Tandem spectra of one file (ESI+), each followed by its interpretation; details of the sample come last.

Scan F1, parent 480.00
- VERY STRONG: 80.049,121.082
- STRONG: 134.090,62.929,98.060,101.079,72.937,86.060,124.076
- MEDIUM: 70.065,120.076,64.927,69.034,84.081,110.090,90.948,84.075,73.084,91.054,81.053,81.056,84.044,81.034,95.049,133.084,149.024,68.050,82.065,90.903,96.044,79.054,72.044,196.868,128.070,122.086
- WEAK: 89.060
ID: Likely inorganic or metal-containing ion. This scan alone may not settle the call. Confidence 0.78. tR 99 s.

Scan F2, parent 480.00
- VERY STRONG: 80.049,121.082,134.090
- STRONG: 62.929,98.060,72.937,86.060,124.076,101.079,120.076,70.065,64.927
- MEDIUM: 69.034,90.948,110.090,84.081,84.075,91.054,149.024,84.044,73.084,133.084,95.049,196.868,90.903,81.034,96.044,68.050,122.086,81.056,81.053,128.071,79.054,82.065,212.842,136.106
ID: Likely inorganic or metal-containing ion. This scan alone may not settle the call. Confidence 0.78. tR 100 s.

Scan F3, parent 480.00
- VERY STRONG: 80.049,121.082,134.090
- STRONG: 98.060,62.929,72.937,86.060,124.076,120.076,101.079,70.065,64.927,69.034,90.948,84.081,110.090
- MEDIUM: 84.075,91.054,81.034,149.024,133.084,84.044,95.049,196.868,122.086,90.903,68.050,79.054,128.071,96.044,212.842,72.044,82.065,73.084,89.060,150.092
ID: Likely inorganic or metal-containing ion. This scan alone may not settle the call. Confidence 0.78. tR 100 s.

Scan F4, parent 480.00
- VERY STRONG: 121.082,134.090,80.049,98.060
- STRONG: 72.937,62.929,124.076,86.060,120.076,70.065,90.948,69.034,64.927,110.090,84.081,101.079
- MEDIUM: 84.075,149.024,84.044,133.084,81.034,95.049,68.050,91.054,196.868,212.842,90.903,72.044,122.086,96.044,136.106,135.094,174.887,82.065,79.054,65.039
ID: Likely inorganic or metal-containing ion. This scan alone may not settle the call. Confidence 0.78. tR 100 s.

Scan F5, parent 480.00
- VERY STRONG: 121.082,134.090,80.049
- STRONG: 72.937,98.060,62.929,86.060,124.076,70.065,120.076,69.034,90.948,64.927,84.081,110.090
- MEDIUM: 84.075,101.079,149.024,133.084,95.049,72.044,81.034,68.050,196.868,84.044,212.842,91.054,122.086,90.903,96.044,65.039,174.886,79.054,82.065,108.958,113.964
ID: Likely inorganic or metal-containing ion. This scan alone may not settle the call. Confidence 0.78. tR 101 s.

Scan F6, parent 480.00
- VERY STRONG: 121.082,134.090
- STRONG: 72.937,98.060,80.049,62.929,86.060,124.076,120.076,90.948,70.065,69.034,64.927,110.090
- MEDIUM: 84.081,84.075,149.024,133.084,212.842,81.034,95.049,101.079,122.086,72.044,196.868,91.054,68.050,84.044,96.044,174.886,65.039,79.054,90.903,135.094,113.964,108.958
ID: Likely inorganic or metal-containing ion. This scan alone may not settle the call. Confidence 0.78. tR 101 s.

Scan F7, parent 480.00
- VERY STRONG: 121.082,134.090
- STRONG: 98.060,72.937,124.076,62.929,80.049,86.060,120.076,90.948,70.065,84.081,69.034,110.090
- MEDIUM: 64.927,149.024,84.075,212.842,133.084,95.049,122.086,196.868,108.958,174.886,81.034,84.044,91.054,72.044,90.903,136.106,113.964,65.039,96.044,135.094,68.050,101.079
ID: Likely inorganic or metal-containing ion. This scan alone may not settle the call. Confidence 0.78. tR 101 s.

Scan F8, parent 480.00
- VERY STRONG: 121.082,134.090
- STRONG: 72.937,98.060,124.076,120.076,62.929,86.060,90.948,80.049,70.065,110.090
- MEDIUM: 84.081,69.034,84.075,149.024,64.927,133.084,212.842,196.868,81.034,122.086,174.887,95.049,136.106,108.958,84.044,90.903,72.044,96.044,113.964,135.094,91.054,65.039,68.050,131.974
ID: Likely inorganic or metal-containing ion. This scan alone may not settle the call. Confidence 0.78. tR 101 s.

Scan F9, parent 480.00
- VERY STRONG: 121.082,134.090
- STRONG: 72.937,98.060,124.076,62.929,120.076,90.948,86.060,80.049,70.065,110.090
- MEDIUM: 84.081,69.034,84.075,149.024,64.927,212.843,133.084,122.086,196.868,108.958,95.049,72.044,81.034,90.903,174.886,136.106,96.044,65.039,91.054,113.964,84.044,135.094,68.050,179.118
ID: Likely inorganic or metal-containing ion. This scan alone may not settle the call. Confidence 0.78. tR 102 s.

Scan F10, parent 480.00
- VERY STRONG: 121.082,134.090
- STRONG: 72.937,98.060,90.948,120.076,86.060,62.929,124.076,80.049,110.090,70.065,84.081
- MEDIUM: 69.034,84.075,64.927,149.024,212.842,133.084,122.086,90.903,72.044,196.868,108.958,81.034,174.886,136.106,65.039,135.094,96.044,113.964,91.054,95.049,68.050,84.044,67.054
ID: Likely inorganic or metal-containing ion. This scan alone may not settle the call. Confidence 0.78. tR 102 s.

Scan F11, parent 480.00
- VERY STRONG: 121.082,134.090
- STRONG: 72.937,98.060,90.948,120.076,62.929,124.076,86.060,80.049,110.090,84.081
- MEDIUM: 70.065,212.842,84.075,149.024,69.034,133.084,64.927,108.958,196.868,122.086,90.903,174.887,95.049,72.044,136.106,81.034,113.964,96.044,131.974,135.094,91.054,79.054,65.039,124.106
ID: Likely inorganic or metal-containing ion. This scan alone may not settle the call. Confidence 0.78. tR 102 s.

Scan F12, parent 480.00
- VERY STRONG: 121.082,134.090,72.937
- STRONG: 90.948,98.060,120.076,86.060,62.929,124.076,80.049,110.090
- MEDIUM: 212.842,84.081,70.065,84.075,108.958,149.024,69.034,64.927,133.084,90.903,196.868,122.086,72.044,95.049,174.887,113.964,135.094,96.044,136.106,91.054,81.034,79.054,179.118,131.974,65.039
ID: Likely inorganic or metal-containing ion. This scan alone may not settle the call. Confidence 0.78. tR 102 s.

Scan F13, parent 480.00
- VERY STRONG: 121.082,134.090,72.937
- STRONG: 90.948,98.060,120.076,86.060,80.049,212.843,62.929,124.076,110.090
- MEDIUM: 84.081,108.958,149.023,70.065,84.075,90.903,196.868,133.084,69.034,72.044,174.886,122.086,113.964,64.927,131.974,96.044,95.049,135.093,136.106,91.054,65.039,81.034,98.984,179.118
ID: Likely inorganic or metal-containing ion. This scan alone may not settle the call. Confidence 0.78. tR 103 s.

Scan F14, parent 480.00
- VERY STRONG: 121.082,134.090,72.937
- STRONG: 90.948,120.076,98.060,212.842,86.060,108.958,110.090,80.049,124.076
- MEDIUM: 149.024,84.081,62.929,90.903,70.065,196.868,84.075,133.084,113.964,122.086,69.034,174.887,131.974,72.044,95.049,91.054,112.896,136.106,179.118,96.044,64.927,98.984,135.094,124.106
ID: Likely inorganic or metal-containing ion. This scan alone may not settle the call. Confidence 0.78. tR 103 s.

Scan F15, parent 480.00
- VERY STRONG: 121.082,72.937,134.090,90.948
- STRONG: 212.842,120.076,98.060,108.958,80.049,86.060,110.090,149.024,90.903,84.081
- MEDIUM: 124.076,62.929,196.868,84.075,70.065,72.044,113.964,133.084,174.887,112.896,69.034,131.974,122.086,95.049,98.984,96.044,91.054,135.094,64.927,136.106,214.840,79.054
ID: Likely inorganic or metal-containing ion. This scan alone may not settle the call. Confidence 0.78. tR 103 s.

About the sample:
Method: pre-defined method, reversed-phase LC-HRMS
Run type: blank
Keywords: Network
